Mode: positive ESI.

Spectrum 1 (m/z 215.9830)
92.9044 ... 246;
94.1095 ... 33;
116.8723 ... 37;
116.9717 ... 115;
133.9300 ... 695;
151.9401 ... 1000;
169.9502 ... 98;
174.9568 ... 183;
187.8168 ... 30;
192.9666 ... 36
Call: Likely inorganic or metal-containing ion. (p = 0.80). It comes off at 473 s.

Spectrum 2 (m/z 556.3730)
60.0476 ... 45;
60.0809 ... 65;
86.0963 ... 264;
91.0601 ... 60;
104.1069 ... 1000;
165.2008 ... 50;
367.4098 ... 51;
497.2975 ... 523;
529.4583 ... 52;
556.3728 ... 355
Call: Probably LPC O-20:2, C28H56NO6P, as [M+Na]+. (p = 0.79). It comes off at 485 s.
Peak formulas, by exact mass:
60.0809 C3H10N+
86.0963 C5H12N+
104.1069 C5H14NO+
497.2975 C25H47NaO6P+ loss of C3H9N
556.3728 precursor

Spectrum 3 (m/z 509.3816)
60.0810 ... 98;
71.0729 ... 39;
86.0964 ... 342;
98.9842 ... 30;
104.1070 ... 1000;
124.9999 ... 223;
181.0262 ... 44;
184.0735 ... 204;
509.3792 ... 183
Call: Small ions: 104.1070 C5H14NO+, 86.0964 C5H12N+, 60.0810 C3H10N+. No formula scored well. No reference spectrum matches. It comes off at 506 s.

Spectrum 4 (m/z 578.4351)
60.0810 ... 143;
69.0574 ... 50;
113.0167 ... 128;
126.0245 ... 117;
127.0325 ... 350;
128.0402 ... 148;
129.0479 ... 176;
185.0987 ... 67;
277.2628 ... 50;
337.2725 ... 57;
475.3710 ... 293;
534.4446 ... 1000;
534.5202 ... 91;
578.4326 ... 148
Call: Precursor loses CO2 to 534.4446. Small ions: 60.0810 C3H10N+. No formula scored well. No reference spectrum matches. It comes off at 520 s.

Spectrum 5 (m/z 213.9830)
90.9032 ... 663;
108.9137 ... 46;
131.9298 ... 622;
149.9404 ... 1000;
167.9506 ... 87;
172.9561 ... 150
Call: Likely inorganic or metal-containing ion. (p = 0.80). It comes off at 524 s.

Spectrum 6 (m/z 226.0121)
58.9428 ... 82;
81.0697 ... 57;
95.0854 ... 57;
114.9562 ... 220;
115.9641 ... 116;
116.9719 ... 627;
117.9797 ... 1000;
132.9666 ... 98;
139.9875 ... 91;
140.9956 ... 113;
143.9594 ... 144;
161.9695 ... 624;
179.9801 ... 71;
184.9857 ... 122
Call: Likely inorganic or metal-containing ion. (p = 0.80). It comes off at 525 s.

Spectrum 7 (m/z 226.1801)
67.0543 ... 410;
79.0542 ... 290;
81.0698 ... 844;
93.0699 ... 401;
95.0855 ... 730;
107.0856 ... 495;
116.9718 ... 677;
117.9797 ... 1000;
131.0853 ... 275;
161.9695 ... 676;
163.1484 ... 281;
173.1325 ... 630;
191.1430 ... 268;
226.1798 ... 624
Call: Composition C13H24NO2+; not identified further. This scan alone may not settle the call. (p = 0.98). It comes off at 527 s.
Peak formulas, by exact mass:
67.0543 C5H7+
79.0542 C6H7+
81.0698 C6H9+
93.0699 C7H9+
95.0855 C7H11+
107.0856 C8H11+
131.0853 C10H11+ loss of C3H13NO2
163.1484 C12H19+ loss of CH5NO2
173.1325 C13H17+ loss of 2 H2O + NH3
191.1430 C13H19O+ loss of H2O + NH3
226.1798 precursor

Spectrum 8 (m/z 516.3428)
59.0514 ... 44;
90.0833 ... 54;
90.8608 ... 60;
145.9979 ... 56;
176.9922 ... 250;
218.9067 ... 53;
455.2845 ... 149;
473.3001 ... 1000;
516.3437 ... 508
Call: Probably LPE O-20:1, C25H52NO6P, as [M+Na]+. (p = 0.73). It comes off at 536 s.
Peak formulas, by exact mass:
145.9979 C2H6NNaO3P+
176.9922 C3H7NaO5P+
473.3001 C23H47NaO6P+ loss of C2H5N
516.3437 precursor

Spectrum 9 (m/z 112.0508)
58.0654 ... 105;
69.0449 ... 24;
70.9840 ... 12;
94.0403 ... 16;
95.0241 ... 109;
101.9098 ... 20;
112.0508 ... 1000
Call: Likely Cytosine, N=c1ccnc(O)[nH]1 (C4H5N3O, [M+H]+). (p = 0.76). It comes off at 539 s.
Structure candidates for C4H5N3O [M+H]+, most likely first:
Cytosine, N=c1ccnc(O)[nH]1, p=0.76
not listed, p=0.24
Peak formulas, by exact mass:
69.0449 C3H5N2+ loss of HNCO
94.0403 C4H4N3+ loss of H2O
95.0241 C4H3N2O+ loss of NH3
112.0508 precursor

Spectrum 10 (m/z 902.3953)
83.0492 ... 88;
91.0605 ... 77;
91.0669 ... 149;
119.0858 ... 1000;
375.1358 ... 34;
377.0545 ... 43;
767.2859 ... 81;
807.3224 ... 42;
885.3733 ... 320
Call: Small ions: 119.0858 C9H11+, 83.0492 C5H7O+. No formula scored well. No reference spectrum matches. It comes off at 552 s.

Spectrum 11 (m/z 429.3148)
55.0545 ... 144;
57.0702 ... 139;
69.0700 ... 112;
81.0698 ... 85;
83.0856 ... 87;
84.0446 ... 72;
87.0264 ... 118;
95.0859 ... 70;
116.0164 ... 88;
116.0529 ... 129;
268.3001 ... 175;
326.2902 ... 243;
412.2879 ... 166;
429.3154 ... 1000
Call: Best ion formula, uncertain: C23H45N2O3S+. (p = 0.74). It comes off at 553 s.
Structure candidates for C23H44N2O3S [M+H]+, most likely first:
CCCCCCCCCCCCCCCCCC1NC(C(=O)NCC(=O)O)CS1 (in silico), p=0.17
not listed, p=0.83
Peak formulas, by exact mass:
55.0545 C4H7+
57.0702 C4H9+
69.0700 C5H9+
81.0698 C6H9+
83.0856 C6H11+
84.0446 C4H6NO+
87.0264 C4H7S+
95.0859 C7H11+
116.0164 C4H6NOS+
116.0529 C5H10NS+
268.3001 C18H38N+
412.2879 C23H42NO3S+ loss of NH3
429.3154 precursor

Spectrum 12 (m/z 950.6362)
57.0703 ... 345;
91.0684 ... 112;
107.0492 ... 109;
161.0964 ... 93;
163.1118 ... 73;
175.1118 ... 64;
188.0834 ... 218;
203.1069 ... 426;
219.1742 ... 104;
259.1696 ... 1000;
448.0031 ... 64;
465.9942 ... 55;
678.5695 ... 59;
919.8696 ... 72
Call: Small ions: 163.1118 C11H15O+, 107.0492 C7H7O+, 57.0703 C4H9+. No formula scored well. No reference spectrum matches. It comes off at 560 s.

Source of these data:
Source: Homo sapiens
MS platform: Q Exactive
Clinical group: cystic fibrosis
Treatment: before Trikafta
Data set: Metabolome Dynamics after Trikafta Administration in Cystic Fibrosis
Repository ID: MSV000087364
